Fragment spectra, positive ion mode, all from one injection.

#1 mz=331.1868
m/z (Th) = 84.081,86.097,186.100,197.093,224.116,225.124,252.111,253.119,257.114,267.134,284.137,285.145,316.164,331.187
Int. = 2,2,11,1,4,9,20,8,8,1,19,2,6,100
annotation = C5H10N+,C5H12N+,-,C9H13N2O3+,C11H16N2O3+•,C11H17N2O3+,C12H16N2O4+•,C12H17N2O4+,C11H17N2O5+,C13H19N2O4+,C13H20N2O5+•,C13H21N2O5+,C14H24N2O6+•,C15H27N2O6+ (precursor)
Ion C15H27N2O6+, likely [M+H]+ of C15H26N2O6; structure open. Class: Carboxylic acids and derivatives. Observed at 1.8 min.
Chance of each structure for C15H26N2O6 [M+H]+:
- CN=C1CC(O)(CO)CC(NC(C(=O)OC)C(C)OC)=C1OC (in silico): 11%
- other: 89%

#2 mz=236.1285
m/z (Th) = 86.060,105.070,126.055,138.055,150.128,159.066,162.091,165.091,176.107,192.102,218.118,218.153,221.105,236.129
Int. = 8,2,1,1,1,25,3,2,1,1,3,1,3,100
Ion formula probably C13H18NO3+. A better scan would help confirm this. Observed at 1.8 min.

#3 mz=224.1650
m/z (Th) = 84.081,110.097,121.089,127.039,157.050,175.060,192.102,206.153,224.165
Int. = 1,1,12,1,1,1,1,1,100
annotation = C5H10N+,C7H12N+,C8H11N+•,-,-,-,-,C13H20NO+,C13H22NO2+ (precursor)
Ion formula probably C13H22NO2+. Observed at 1.8 min.

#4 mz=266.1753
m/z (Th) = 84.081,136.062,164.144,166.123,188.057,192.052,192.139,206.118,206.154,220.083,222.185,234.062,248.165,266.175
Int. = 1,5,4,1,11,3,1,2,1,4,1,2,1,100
Ion formula probably C15H24NO3+. A better scan would help confirm this. Observed at 1.9 min.

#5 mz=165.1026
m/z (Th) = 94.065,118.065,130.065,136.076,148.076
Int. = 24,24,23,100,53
annotation = C6H8N+ (piece *c1ccccc1N),C8H8N+,C9H8N+,C8H10NO+,C9H10NO+
[M+H]+ of C9H12N2O, probably Kynuramine, NCCC(=O)c1ccccc1N. Observed at 1.9 min.
Chance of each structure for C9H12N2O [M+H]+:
- Kynuramine, NCCC(=O)c1ccccc1N: 80%
- other: 20%

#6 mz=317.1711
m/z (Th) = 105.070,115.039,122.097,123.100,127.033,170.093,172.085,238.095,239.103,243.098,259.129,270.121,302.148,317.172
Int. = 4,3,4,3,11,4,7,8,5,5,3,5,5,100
annotation = C8H9+,C5H7O3+,C8H12N+,-,-,-,-,C11H14N2O4+•,C11H15N2O4+,C10H15N2O5+,C11H19N2O5+,C12H18N2O5+•,C13H22N2O6+•,C14H25N2O6+ (precursor)
Ion formula probably C14H25N2O6+. A better scan would help confirm this. Observed at 2.0 min.

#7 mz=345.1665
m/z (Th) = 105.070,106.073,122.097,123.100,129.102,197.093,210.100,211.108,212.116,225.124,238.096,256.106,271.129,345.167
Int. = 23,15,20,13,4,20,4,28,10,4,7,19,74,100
annotation = C8H9+,-,C8H12N+,-,C6H13N2O+,C9H13N2O3+,-,C10H15N2O3+,C10H16N2O3+•,C11H17N2O3+,-,C11H16N2O5+•,C12H19N2O5+,C15H25N2O7+ (precursor)
Ion C15H25N2O7+, likely [M+H]+ of C15H24N2O7; structure open. Class: Carboxylic acids and derivatives. Observed at 2.0 min.

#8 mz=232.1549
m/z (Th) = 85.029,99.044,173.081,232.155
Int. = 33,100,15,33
annotation = C4H5O2+,C5H7O2+,C8H13O4+,C11H22NO4+ (precursor)
Ion formula C11H22NO4+; adduct and structure open. A better scan would help confirm this. Observed at 2.1 min.

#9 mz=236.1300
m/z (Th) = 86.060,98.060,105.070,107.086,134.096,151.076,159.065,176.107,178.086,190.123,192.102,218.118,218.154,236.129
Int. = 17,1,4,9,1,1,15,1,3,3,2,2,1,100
annotation = C4H8NO+,C5H8NO+,C8H9+,C8H11+,C9H12N+,C9H11O2+,-,C11H14NO+,C10H12NO2+,C12H16NO+,C11H14NO2+,C13H16NO2+,-,C13H18NO3+ (precursor)
Ion C13H18NO3+, likely [M+H]+ of C13H17NO3; structure open. Observed at 2.1 min.

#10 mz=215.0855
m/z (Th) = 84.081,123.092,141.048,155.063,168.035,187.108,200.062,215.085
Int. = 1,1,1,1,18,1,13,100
Tentative formulas, best first: C9H15N2O2S+, score 0.72. The first would be C9H14N2O2S as [M+H]+. Assuming C9H15N2O2S+: peaks explained: 155.063 C7H11N2S+, 141.048 C6H9N2S+, 123.092 C7H11N2+, 84.081 C5H10N+. Observed at 2.2 min.

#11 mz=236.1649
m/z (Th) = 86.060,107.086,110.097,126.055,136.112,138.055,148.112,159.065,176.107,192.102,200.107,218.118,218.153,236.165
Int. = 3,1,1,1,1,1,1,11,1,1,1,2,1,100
Ion C14H22NO2+, likely [M+H]+ of C14H21NO2; structure open. Observed at 2.2 min.

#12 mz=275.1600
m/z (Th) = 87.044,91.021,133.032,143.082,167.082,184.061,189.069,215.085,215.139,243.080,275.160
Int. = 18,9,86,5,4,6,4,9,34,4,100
Precursor loses C2H4O2 to 215.139. Small ions: 143.082 C6H11N2O2+, 87.044 C4H7O2+. Observed at 2.2 min.

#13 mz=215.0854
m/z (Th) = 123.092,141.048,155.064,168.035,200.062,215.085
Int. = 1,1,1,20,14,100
Tentative formulas, best first: C9H15N2O2S+, score 0.79. The first would be C9H14N2O2S as [M+H]+. Assuming C9H15N2O2S+: fragment formulas: 155.064 C7H11N2S+, 141.048 C6H9N2S+, 123.092 C7H11N2+. Observed at 2.3 min.

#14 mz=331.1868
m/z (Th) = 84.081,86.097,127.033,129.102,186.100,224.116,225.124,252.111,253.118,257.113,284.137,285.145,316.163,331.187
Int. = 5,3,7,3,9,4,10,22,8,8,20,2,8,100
annotation = C5H10N+,C5H12N+,-,C6H13N2O+,-,C11H16N2O3+•,C11H17N2O3+,C12H16N2O4+•,C12H17N2O4+,C11H17N2O5+,C13H20N2O5+•,C13H21N2O5+,C14H24N2O6+•,C15H27N2O6+ (precursor)
Ion C15H27N2O6+, likely [M+H]+ of C15H26N2O6; structure open. Class: Carboxylic acids and derivatives. Observed at 2.3 min.
Chance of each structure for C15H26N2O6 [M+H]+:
- CN=C1CC(O)(CO)CC(NC(C(=O)OC)C(C)OC)=C1OC (in silico): 11%
- other: 89%

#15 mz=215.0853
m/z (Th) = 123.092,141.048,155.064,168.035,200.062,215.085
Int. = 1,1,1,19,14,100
Tentative formulas, best first: C9H15N2O2S+, score 0.85. The first would be C9H14N2O2S as [M+H]+. Assuming C9H15N2O2S+: fragment formulas: 155.064 C7H11N2S+, 141.048 C6H9N2S+, 123.092 C7H11N2+. Observed at 2.4 min.

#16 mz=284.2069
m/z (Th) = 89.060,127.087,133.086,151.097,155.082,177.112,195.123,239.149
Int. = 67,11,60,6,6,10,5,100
annotation = C4H9O2+,-,C6H13O3+,C6H15O4+,-,-,C8H19O5+,C10H23O6+
[M+NH4]+ of C12H26O6; best candidate, uncertain: 3,6,9,12,15-Pentaoxaheptadecan-1-ol, CCOCCOCCOCCOCCOCCO. Observed at 2.4 min.
Chance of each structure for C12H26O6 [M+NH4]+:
- 3,6,9,12,15-Pentaoxaheptadecan-1-ol, CCOCCOCCOCCOCCOCCO: 54%
- other: 46%

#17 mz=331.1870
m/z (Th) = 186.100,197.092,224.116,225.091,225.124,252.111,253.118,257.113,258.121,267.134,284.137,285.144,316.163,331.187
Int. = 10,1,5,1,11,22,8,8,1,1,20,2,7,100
annotation = -,C9H13N2O3+,C11H16N2O3+•,-,C11H17N2O3+,C12H16N2O4+•,C12H17N2O4+,C11H17N2O5+,-,C13H19N2O4+,C13H20N2O5+•,C13H21N2O5+,C14H24N2O6+•,C15H27N2O6+ (precursor)
Ion C15H27N2O6+, likely [M+H]+ of C15H26N2O6; structure open. Class: Carboxylic acids and derivatives. Observed at 2.5 min.
Chance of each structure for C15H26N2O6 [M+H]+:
- CN=C1CC(O)(CO)CC(NC(C(=O)OC)C(C)OC)=C1OC (in silico): 11%
- other: 89%

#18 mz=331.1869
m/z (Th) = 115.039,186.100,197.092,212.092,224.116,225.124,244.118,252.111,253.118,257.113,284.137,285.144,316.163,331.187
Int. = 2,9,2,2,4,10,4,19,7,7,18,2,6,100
annotation = C5H7O3+,-,C9H13N2O3+,C10H14NO4+,C11H16N2O3+•,C11H17N2O3+,C11H18NO5+,C12H16N2O4+•,C12H17N2O4+,C11H17N2O5+,C13H20N2O5+•,C13H21N2O5+,C14H24N2O6+•,C15H27N2O6+ (precursor)
Ion C15H27N2O6+, likely [M+H]+ of C15H26N2O6; structure open. Observed at 2.6 min.
Chance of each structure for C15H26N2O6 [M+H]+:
- CN=C1CC(O)(CO)CC(NC(C(=O)OC)C(C)OC)=C1OC (in silico): 11%
- other: 89%

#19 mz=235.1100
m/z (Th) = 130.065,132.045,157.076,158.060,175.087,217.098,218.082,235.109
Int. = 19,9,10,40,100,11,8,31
annotation = C9H8N+,C8H6NO+,C10H9N2+,C10H8NO+,C10H11N2O+,C12H13N2O2+,C12H12NO3+,C12H15N2O3+ (precursor)
Ion C12H15N2O3+, likely [M+H]+ of C12H14N2O3; structure open. Observed at 2.7 min.

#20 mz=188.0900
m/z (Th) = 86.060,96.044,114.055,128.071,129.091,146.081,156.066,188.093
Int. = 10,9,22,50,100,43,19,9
annotation = C4H8NO+,C5H6NO+,C5H8NO2+,C6H10NO2+,C7H13O2+,C6H12NO3+,C7H10NO3+,C8H14NO4+ (precursor)
Ion C8H14NO4+, likely [M+H]+ of C8H13NO4; structure open. Observed at 2.9 min.

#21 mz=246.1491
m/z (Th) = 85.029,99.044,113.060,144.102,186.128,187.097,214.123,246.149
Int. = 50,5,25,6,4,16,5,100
annotation = C4H5O2+,C5H7O2+,C6H9O2+,C7H14NO2+,C13H16N+,-,C14H16NO+,C15H20NO2+ (precursor)
Ion C15H20NO2+, likely [M+H]+ of C15H19NO2; structure open. Observed at 2.9 min.

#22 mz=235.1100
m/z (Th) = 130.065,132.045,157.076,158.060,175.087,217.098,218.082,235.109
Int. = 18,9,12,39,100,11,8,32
annotation = C9H8N+,C8H6NO+,C10H9N2+,C10H8NO+,C10H11N2O+,C12H13N2O2+,C12H12NO3+,C12H15N2O3+ (precursor)
Ion C12H15N2O3+, likely [M+H]+ of C12H14N2O3; structure open. Observed at 3.0 min.

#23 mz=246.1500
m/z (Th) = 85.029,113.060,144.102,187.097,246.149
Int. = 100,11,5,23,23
annotation = C4H5O2+,C6H9O2+,C7H14NO2+,-,C15H20NO2+ (precursor)
Ion formula probably C15H20NO2+. Observed at 3.0 min.

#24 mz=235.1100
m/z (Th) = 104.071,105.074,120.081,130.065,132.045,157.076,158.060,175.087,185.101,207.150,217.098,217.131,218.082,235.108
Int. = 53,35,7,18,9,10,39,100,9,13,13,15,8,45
Small ions: 157.076 C10H9N2+, 104.071 C4H10NO2+. Observed at 3.0 min.

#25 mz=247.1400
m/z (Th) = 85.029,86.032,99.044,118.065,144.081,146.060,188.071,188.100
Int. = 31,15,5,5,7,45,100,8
Small ions: 85.029 C4H5O2+. Observed at 3.1 min.

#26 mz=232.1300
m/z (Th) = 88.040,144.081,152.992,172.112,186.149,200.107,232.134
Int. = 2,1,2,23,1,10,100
Small ions: 88.040 C3H6NO2+. Observed at 3.1 min.

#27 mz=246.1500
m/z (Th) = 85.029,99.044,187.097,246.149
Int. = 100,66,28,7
annotation = C4H5O2+,C5H7O2+,-,C15H20NO2+ (precursor)
Ion formula probably C15H20NO2+. Observed at 3.1 min.

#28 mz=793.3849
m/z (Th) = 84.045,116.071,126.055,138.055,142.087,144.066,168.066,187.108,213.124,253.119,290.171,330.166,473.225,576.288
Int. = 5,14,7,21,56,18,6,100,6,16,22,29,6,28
annotation = C4H6NO+,C5H10NO2+,C6H8NO2+,C7H8NO2+,C7H12NO2+,C6H10NO3+,C8H10NO3+,C8H15N2O3+,C10H17N2O3+,C12H17N2O4+,C12H24N3O5+,C14H24N3O6+,-,-
Ion C33H57N6O16+, likely [M+H]+ of C33H56N6O16; structure open. Class: Carboxylic acids and derivatives. Observed at 3.2 min.
Chance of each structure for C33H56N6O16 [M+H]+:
- COC(=O)C(N)CCCC(NC(=O)CCC(NC(=O)C(C)NC(=O)C(C)OC1C(O)C(CO)OC(OC)C1NC(C)=O)C(=O)OC)C(=O)NC(C)C(=O)OC (in silico): 11%
- other: 89%

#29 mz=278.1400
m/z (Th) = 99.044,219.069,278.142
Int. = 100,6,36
annotation = C5H7O2+,C9H15O4S+,C12H24NO4S+ (precursor)
Ion formula probably C12H24NO4S+. Observed at 3.3 min.

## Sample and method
Source given for the study: environmental samples
Acquired on: Q Exactive
Extract: solid-phase extraction (PPL)
Setting: coral reef, Moorea
Material: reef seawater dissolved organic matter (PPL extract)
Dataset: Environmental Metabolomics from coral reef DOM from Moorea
